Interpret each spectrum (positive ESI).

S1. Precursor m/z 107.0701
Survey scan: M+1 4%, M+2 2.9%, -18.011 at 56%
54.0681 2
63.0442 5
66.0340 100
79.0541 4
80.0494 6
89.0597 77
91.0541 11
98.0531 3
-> Losses from the precursor: H2O to 89.0597. Main product ions: 89.0597 C4H9O2+, 63.0442 C2H7O2+. Composition C4H11O3+; not identified further. Some main peaks are unassigned, so the spectrum may be mixed. Elutes at 166 s.

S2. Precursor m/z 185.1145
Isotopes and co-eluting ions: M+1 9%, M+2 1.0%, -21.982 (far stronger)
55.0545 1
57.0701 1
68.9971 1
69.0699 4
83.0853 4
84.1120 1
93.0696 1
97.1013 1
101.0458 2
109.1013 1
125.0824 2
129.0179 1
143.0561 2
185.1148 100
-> Small ions: 125.0824 C5H9N4+, 57.0701 C4H9+. No formula scored well. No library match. Elutes at 166 s.

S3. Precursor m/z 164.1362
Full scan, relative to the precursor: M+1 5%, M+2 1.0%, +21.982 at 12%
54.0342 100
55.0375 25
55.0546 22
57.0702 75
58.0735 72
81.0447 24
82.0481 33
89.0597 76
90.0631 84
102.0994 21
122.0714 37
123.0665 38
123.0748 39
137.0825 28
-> No formula scored well. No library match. Elutes at 170 s.

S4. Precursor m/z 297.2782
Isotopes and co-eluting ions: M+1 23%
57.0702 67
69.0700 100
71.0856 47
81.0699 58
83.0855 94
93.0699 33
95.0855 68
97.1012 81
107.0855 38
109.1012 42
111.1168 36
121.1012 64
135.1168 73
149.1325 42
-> Fragment formulas: 83.0855 C6H11+, 69.0700 C5H9+. Tentatively the lipid FA 18:1 methyl ester (C19H36O2, [M+H]+). Elutes at 171 s.

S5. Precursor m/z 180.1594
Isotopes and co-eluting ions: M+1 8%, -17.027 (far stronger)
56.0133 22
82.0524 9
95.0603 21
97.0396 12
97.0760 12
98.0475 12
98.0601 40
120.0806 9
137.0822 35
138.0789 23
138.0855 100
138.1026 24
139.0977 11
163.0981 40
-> No formula scored well. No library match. Elutes at 171 s.

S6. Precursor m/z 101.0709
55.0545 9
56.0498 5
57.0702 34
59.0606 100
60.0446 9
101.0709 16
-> Losses from the precursor: C2H2O to 59.0606. Assigned ions: 60.0446 C2H6NO+, 59.0606 C2H7N2+, 56.0498 C3H6N+. Ion C4H9N2O+, likely [M+H]+ of C4H8N2O; structure open. The spectrum may be mixed. Elutes at 171 s.

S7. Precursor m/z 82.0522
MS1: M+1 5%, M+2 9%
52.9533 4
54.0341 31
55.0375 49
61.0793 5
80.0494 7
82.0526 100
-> Small ions: 54.0341 C3H4N+. No formula scored well. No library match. Elutes at 173 s.

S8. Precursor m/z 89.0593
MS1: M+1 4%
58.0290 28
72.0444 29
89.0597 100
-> Ion formula probably C4H9O2+. Another ion of the same compound would help confirm this. Elutes at 173 s.

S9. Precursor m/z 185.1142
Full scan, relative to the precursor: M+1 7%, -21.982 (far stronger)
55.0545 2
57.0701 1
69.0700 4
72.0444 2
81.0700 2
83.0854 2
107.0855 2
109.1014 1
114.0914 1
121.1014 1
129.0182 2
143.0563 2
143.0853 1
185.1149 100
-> Small ions: 114.0914 C6H12NO+, 57.0701 C4H9+. No formula scored well. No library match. Elutes at 176 s.

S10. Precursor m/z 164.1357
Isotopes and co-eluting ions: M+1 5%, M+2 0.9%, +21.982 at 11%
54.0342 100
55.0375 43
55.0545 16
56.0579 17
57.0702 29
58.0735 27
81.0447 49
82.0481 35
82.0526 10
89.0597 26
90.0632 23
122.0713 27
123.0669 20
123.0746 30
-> No formula scored well. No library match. Elutes at 177 s.

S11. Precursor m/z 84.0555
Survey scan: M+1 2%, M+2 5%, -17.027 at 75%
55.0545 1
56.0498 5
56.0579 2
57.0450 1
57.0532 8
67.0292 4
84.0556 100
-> Losses from the precursor: NH3 to 67.0292, HCN to 57.0450. Peaks explained: 67.0292 C3H3N2+, 57.0450 C2H5N2+. Ion C3H6N3+, likely [M+H]+ of C3H5N3; structure open. Elutes at 181 s.

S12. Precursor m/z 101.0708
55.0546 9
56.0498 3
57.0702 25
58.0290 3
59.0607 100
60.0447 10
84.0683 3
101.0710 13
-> Losses from the precursor: C2H2O to 59.0607. Ion C4H9N2O+, likely [M+H]+ of C4H8N2O; structure open. The spectrum may be mixed. Elutes at 181 s.

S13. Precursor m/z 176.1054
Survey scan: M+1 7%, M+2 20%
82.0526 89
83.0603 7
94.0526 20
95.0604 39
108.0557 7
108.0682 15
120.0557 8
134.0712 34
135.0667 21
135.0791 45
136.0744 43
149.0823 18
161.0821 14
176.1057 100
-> Small ions: 161.0821 C8H9N4+, 149.0823 C7H9N4+, 135.0667 C6H7N4+, 134.0712 C7H8N3+, 120.0557 C6H6N3+, 108.0557 C5H6N3+. No formula scored well. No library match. Elutes at 181 s.

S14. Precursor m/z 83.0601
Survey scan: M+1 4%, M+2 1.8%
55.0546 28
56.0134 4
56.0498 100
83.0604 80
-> Losses from the precursor: HCN to 56.0498. Ion C4H7N2+, likely [M+H]+ of C4H6N2; structure open. Elutes at 182 s.
Ranked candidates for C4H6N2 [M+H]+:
- Fomepizole, Cc1cn[nH]c1: 25%
- 2-Methylimidazole, Cc1ncc[nH]1: 7%
- 4-methylimidazole, Cc1cnc[nH]1: 6%
- something else: 62%

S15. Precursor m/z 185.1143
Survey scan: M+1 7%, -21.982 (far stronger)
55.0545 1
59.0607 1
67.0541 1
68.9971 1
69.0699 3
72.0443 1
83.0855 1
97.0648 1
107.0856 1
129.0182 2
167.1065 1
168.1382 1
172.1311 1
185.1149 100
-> No formula scored well. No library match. Elutes at 183 s.

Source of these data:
MS platform: Thermo Exactive Plus Orbitrap
Sample metadata: method: HILIC, positive mode; run type: blank
Study: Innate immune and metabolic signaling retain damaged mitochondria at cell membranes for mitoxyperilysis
